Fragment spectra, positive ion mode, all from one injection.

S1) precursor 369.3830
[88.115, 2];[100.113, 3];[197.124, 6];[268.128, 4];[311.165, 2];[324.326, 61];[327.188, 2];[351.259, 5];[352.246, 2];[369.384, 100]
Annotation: Likely Stearamidopropyl dimethylamine, CCCCCCCCCCCCCCCCCC(=O)NCCCN(C)C or a close isomer (C23H48N2O, [M+H]+). Class: Fatty Acyls. A better scan would help confirm this. Confidence 0.72. tR 4.2 min.
Chance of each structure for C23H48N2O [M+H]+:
- Stearamidopropyl dimethylamine, CCCCCCCCCCCCCCCCCC(=O)NCCCN(C)C, p=72%
- something else, p=28%
Peaks:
- 100.113 = C6H14N+
- 324.326 = C21H42NO+
- 369.384 = C23H49N2O+ (precursor)

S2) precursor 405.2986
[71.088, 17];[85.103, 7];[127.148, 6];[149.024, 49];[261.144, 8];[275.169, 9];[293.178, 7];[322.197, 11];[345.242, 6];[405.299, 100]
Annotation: Ion C25H41O4+, likely [M+H]+ of C25H40O4; structure open. Class: Benzene and substituted derivatives. Confidence 0.82. tR 4.2 min.
Chance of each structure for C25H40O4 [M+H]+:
- CC(C)CCCCCCOC(=O)c1ccccc1C(=O)OCCCCCC(C)C, p=11%
- 2-(14-methylhexadecoxycarbonyl)benzoic acid, CCC(C)CCCCCCCCCCCCCOC(=O)c1ccccc1C(=O)O, p=5%
- 2-O-nonyl 1-O-octyl benzene-1,2-dicarboxylate, CCCCCCCCCOC(=O)c1ccccc1C(=O)OCCCCCCCC, p=4%
- 2-(15-methylhexadecoxycarbonyl)benzoic acid, CC(C)CCCCCCCCCCCCCCOC(=O)c1ccccc1C(=O)O, p=3%
- something else, p=77%
Peaks:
- 85.103 = C6H13+
- 127.148 = C9H19+
- 149.024 = C8H5O3+
- 345.242 = C22H33O3+
- 405.299 = C25H41O4+ (precursor)

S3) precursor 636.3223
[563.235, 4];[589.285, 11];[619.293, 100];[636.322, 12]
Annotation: Precursor loses NH3 to 619.293. Tentative formulas, best first: C42H42N3O3+, score 0.13. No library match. tR 4.2 min.

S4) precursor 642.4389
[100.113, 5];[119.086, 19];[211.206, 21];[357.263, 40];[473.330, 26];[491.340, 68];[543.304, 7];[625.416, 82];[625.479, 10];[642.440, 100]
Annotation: Precursor loses NH3 to 625.416. Fragments with one fitting formula: 119.086 C9H11+, 100.113 C6H14N+. No confident formula. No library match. tR 4.2 min.

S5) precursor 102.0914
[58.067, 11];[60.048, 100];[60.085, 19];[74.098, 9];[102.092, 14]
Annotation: Ion formula probably C5H12NO+. tR 4.3 min.

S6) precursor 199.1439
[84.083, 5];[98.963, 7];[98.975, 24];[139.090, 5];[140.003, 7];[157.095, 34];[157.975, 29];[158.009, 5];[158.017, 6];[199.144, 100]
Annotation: No confident formula. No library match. tR 4.3 min.

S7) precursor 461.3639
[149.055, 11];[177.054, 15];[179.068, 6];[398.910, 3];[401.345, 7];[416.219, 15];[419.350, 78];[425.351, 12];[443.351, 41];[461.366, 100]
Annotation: Ion formula probably C29H49O4+. A better scan would help confirm this. Confidence 0.88. tR 4.3 min.
Peaks:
- 177.054 = C10H9O3+
- 401.345 = C27H45O2+
- 419.350 = C27H47O3+
- 443.351 = C29H47O3+
- 461.366 = C29H49O4+ (precursor)

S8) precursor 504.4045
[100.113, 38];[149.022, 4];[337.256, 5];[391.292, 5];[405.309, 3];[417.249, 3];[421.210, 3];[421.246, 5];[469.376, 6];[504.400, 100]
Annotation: Fragments with one fitting formula: 100.113 C6H14N+. No confident formula. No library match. tR 4.3 min.

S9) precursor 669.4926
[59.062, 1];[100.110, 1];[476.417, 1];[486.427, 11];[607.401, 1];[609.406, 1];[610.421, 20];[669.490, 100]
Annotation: Ion C35H71N2NaO6P+, likely [M+Na]+ of C35H71N2O6P; structure open. Class: Sphingolipids. Confidence 0.83. tR 4.3 min.
Peaks:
- 610.421 = C32H62NNaO6P+
- 669.490 = C35H71N2NaO6P+ (precursor)

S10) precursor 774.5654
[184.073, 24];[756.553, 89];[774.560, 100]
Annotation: Probably PC 34:2;O, C42H80NO9P, as [M+H]+. Confidence 0.75. tR 4.3 min.
Peaks:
- 184.073 = C5H15NO4P+
- 756.553 = C42H79NO8P+
- 774.560 = C42H81NO9P+ (precursor)

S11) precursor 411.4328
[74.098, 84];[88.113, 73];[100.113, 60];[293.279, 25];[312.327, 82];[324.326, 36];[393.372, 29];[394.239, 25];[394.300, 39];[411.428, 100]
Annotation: Ion formula probably C26H55N2O+. A better scan would help confirm this. tR 4.4 min.

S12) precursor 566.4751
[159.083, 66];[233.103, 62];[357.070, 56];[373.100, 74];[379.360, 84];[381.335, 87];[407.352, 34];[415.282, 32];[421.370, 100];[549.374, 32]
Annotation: Ion formula probably C34H64NO5+. A better scan would help confirm this. tR 4.4 min.

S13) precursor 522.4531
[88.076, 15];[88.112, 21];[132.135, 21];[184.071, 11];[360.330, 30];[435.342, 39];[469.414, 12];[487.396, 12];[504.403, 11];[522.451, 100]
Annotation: Fragments with one fitting formula: 88.112 C5H14N+, 88.076 C4H10NO+. No confident formula. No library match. tR 4.5 min.

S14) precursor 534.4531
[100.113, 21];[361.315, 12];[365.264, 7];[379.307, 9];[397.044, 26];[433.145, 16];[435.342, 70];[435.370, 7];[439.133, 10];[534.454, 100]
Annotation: Fragments with one fitting formula: 100.113 C6H14N+. No confident formula. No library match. tR 4.5 min.

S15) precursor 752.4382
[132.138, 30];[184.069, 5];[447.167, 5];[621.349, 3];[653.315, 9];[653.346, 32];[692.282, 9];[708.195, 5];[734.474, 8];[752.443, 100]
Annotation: Fragments with one fitting formula: 132.138 C7H18NO+. Tentative formulas, best first: C43H62NO10+, score 0.12. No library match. tR 4.5 min.

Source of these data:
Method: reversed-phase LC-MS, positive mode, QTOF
Run type: pooled QC
Title: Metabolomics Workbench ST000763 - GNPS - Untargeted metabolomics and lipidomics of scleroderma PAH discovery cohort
